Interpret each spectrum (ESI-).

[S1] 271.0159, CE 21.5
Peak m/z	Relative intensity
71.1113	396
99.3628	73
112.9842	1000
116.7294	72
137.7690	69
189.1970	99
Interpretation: Likely inorganic or metal-containing ion. This scan alone may not settle the call. Elutes at 1434 s.

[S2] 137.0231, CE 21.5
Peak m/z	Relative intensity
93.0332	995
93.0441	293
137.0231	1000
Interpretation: Likely inorganic or metal-containing ion. This scan alone may not settle the call. Elutes at 1435 s.

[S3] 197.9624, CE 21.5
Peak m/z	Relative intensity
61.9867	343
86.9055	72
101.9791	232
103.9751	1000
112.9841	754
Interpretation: Likely inorganic or metal-containing ion. Elutes at 1435 s.

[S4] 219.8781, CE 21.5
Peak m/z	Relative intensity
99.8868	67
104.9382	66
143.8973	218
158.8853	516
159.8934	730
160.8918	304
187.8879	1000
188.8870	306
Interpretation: Likely inorganic or metal-containing ion. Elutes at 1437 s.

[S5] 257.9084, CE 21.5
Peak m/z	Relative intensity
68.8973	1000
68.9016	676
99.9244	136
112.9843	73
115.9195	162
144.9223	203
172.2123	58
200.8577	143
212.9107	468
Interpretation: Likely inorganic or metal-containing ion. Elutes at 1437 s.

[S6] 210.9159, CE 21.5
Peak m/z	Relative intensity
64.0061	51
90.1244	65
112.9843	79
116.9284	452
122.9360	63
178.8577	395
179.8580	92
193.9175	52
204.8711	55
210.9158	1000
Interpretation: Likely inorganic or metal-containing ion. Elutes at 1438 s.

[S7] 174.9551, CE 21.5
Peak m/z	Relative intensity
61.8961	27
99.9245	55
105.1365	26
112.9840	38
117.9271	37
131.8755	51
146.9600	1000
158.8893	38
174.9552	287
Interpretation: Likely inorganic or metal-containing ion. Elutes at 1438 s.

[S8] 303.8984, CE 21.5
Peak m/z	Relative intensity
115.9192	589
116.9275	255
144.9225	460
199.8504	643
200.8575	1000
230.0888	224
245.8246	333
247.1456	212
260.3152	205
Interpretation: Likely inorganic or metal-containing ion. Elutes at 1438 s.

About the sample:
Sample origin: Solanum lycopersicum
Acquired on: Thermo Q Exactive Plus Orbitrap
Run details: strain: Moneymaker; extract: isopropanol/chloroform/methanol lipid extraction; material: roots; treatment: control (no waterlogging); method: C30 reversed phase, negative mode; chromatography: Reversed phase; Thermo Accucore C30 (150 x 2.1mm,2.6um)
Study: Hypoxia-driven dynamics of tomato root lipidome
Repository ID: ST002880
